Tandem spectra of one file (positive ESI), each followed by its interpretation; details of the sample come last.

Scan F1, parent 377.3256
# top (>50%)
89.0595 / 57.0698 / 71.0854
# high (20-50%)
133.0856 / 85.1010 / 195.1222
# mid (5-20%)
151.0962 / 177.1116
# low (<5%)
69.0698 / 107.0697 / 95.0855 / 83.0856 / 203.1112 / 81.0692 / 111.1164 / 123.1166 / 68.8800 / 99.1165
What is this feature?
Tentatively 2-[2-[2-(2-tridecoxyethoxy)ethoxy]ethoxy]ethanol, CCCCCCCCCCCCCOCCOCCOCCOCCO or a related isomer (C21H44O5, [M+H]+). Likely class: Organooxygen compounds. Estimated probability 0.58. RT = 16.0 min.
Fragment ions: 57.0698 C4H9+; 69.0698 C5H9+; 71.0854 C5H11+; 85.1010 C6H13+; 107.0697 C4H11O3+; 151.0962 C6H15O4+; 195.1222 C8H19O5+
Ranked candidates for C21H44O5 [M+H]+: 2-[2-[2-(2-tridecoxyethoxy)ethoxy]ethoxy]ethanol, CCCCCCCCCCCCCOCCOCCOCCOCCO, p=0.58; other, p=0.42

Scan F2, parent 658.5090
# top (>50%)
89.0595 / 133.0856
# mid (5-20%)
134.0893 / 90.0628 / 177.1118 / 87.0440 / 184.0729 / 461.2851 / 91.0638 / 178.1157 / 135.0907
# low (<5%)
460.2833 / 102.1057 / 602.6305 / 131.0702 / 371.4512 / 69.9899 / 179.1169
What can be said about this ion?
Ion C33H72NO11+, likely [M+NH4]+ of C33H68O11; structure open. Estimated probability 0.73. RT = 16.0 min.
Fragment ions: 87.0440 C4H7O2+; 89.0595 C4H9O2+; 133.0856 C6H13O3+; 177.1118 C8H17O4+
Ranked candidates for C33H68O11 [M+NH4]+: CCCCCCCCCCCC(C)OCCOCCOCCOCCOCCOCCOCCOCCOCCOCCO, p=0.21; C13-Alcohol-10-ethoxylate, CCCCCCCCCCCCCOCCOCCOCCOCCOCCOCCOCCOCCOCCOCCO, p=0.17; other, p=0.62

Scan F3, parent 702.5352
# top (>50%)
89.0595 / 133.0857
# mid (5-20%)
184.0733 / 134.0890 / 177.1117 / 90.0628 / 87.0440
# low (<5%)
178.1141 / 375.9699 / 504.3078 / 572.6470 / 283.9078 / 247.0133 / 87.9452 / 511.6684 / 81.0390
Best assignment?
Ion C35H76NO12+, likely [M+NH4]+ of C35H72O12; structure open. Likely class: Organooxygen compounds. Estimated probability 0.82. RT = 16.0 min.
Fragment ions: 87.0440 C4H7O2+; 89.0595 C4H9O2+; 133.0857 C6H13O3+; 177.1117 C8H17O4+; 184.0733 C9H12O4+•
Ranked candidates for C35H72O12 [M+NH4]+: CCCCCCCCCCCCCOCCOCCOCCOCCOCCOCCOCCOCCOCCOCCOCCO, p=0.46; CC(C)CCCCCCCCCCOCCOCCOCCOCCOCCOCCOCCOCCOCCOCCOCCO, p=0.04; other, p=0.50

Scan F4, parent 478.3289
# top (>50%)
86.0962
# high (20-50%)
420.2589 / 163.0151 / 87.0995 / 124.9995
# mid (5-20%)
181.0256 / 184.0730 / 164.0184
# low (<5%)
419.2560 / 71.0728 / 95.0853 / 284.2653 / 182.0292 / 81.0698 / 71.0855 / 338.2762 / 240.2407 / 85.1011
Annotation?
Likely the lipid LPC 16:0 (C24H50NO7P, [M+H-H2O]+). Estimated probability 0.79. RT = 16.0 min.
Fragment ions: 86.0962 C5H12N+; 124.9995 C2H6O4P+; 163.0151 C5H8O4P+; 181.0256 C5H10O5P+; 184.0730 C5H15NO4P+; 419.2560 C21H40O6P+

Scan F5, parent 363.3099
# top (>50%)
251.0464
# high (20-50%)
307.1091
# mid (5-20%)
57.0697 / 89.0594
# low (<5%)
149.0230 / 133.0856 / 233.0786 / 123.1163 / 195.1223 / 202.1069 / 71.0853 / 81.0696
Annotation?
Best ion formula, uncertain: C20H43O5+. Much of the strong signal is not assigned to this ion. RT = 16.0 min

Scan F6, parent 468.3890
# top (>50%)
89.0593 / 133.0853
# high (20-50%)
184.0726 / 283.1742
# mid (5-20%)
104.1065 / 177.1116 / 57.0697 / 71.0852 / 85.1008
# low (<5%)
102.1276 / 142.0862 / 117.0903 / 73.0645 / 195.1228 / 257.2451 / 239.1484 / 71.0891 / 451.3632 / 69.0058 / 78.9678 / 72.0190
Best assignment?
Ion C24H54NO7+, likely [M+NH4]+ of C24H50O7; structure open. Estimated probability 0.80. RT = 16.0 min.
Fragment ions: 57.0697 C4H9+; 71.0852 C5H11+; 85.1008 C6H13+; 283.1742 C12H27O7+
Ranked candidates for C24H50O7 [M+NH4]+: Hexaethylene glycol monododecyl ether, CCCCCCCCCCCCOCCOCCOCCOCCOCCOCCO, p=0.38; CCCCCCCCCCC(C)OCCOCCOCCOCCOCCOCCO (in silico), p=0.05; other, p=0.57

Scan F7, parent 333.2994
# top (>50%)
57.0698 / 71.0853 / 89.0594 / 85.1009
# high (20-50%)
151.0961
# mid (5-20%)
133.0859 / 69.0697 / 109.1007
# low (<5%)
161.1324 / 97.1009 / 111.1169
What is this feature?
Tentatively 2-[2-(2-tridecoxyethoxy)ethoxy]ethanol, CCCCCCCCCCCCCOCCOCCOCCO or a related isomer (C19H40O4, [M+H]+). Estimated probability 0.64. RT = 16.0 min.
Fragment ions: 57.0698 C4H9+; 69.0697 C5H9+; 71.0853 C5H11+; 85.1009 C6H13+; 97.1009 C7H13+; 109.1007 C8H13+; 111.1169 C8H15+; 151.0961 C6H15O4+; 161.1324 C12H17+
Ranked candidates for C19H40O4 [M+H]+: 2-[2-(2-tridecoxyethoxy)ethoxy]ethanol, CCCCCCCCCCCCCOCCOCCOCCO, p=0.64; 2-[2-[2-(11-methyldodecoxy)ethoxy]ethoxy]ethanol, CC(C)CCCCCCCCCCOCCOCCOCCO, p=0.04; other, p=0.32

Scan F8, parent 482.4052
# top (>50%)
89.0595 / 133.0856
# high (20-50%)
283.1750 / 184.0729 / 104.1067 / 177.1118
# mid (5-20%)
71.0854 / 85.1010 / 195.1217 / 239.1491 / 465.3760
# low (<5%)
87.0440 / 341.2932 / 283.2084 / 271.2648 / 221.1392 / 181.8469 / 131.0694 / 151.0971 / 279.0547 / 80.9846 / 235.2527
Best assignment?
By mass alone: 133.0856 C6H13O3+, 104.1067 C5H14NO+, 89.0595 C4H9O2+, 85.1010 C6H13+, 71.0854 C5H11+. RT = 16.0 min

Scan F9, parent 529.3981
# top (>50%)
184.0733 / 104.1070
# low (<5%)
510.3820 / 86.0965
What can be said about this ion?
By mass alone: 104.1070 C5H14NO+. Tentative formulas, best first: C25H58N2O7P+ (92% of fragment height). RT = 16.0 min

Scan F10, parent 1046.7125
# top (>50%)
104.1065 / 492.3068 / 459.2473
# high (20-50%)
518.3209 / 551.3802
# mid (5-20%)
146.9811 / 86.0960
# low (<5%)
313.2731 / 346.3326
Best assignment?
By mass alone: 104.1065 C5H14NO+, 86.0960 C5H12N+. RT = 16.1 min

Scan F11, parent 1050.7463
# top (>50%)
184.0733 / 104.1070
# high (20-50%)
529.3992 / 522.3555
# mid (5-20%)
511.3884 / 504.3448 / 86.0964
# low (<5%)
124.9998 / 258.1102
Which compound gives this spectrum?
By mass alone: 104.1070 C5H14NO+, 86.0964 C5H12N+. RT = 16.1 min

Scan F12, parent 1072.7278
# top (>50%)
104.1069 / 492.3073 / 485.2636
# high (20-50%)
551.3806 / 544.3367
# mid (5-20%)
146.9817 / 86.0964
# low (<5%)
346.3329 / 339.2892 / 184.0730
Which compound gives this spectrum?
By mass alone: 104.1069 C5H14NO+, 86.0964 C5H12N+. RT = 16.1 min

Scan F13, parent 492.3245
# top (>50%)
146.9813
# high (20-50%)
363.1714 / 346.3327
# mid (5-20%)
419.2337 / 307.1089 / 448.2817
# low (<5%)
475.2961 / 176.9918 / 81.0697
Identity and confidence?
Best ion formula, uncertain: C28H47NO4P+. This ion alone may not settle the call. RT = 16.1 min

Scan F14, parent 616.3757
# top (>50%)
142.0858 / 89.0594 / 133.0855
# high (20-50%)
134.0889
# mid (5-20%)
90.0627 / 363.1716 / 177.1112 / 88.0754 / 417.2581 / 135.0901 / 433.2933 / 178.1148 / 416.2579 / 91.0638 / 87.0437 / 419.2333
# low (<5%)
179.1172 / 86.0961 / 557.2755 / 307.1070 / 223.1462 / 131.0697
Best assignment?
By mass alone: 142.0858 C7H12NO2+, 133.0855 C6H13O3+, 89.0594 C4H9O2+, 88.0754 C4H10NO+, 87.0437 C4H7O2+. RT = 16.1 min

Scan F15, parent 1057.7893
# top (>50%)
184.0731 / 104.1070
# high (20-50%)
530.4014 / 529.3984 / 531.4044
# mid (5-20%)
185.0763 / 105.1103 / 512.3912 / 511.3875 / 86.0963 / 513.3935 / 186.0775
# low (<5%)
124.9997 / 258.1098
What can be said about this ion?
By mass alone: 104.1070 C5H14NO+, 86.0963 C5H12N+. RT = 16.1 min

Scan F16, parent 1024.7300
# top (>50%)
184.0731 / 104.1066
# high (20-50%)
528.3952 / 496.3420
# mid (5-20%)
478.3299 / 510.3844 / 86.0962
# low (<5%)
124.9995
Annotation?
By mass alone: 104.1066 C5H14NO+, 86.0962 C5H12N+. RT = 16.1 min

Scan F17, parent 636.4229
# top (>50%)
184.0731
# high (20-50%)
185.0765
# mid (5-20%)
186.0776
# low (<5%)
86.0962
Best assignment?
Likely the lipid PC 24:1;O (C32H62NO9P, [M+H]+). Estimated probability 0.81. RT = 16.1 min.
Fragment ions: 184.0731 C5H15NO4P+

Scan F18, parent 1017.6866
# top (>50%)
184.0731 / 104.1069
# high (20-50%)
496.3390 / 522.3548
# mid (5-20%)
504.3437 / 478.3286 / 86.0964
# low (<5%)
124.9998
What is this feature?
By mass alone: 104.1069 C5H14NO+, 86.0964 C5H12N+. RT = 16.1 min

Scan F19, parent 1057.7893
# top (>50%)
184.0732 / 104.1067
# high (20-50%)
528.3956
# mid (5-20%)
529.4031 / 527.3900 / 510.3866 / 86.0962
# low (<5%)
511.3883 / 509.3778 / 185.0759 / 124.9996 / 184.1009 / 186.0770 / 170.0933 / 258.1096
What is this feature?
By mass alone: 104.1067 C5H14NO+, 86.0962 C5H12N+. RT = 16.1 min

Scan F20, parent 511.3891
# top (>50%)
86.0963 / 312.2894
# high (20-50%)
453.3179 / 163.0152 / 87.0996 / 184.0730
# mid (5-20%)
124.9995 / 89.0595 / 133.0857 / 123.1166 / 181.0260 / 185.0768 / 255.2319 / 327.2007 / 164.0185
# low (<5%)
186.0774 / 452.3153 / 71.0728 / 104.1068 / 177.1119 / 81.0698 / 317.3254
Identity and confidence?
By mass alone: 133.0857 C6H13O3+, 123.1166 C9H15+, 89.0595 C4H9O2+, 86.0963 C5H12N+. RT = 16.1 min

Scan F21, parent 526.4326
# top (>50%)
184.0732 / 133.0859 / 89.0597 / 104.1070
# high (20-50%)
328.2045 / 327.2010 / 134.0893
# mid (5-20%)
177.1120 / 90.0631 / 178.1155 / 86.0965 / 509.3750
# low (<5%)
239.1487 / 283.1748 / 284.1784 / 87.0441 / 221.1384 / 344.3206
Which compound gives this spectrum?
By mass alone: 133.0859 C6H13O3+, 104.1070 C5H14NO+, 89.0597 C4H9O2+, 86.0965 C5H12N+. RT = 16.2 min

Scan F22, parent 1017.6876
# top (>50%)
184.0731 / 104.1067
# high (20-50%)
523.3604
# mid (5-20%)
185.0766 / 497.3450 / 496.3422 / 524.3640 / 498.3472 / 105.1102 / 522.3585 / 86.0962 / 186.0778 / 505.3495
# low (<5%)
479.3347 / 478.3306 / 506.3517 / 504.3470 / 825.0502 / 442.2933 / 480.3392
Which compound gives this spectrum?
By mass alone: 104.1067 C5H14NO+, 86.0962 C5H12N+. RT = 16.2 min

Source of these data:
Source: Homo sapiens
Instrument: Orbitrap Eclipse
Study design: Lipidomics of NIST SRM 1950 reference plasma was used to test a capillary LC/nanoelectrospray method on an Orbitrap Tribrid instrument. MS/MS acquisition in the Orbitrap analyzer was compared with acquisition in the quadrupole linear ion trap (QLT), each in triplicate.
Material: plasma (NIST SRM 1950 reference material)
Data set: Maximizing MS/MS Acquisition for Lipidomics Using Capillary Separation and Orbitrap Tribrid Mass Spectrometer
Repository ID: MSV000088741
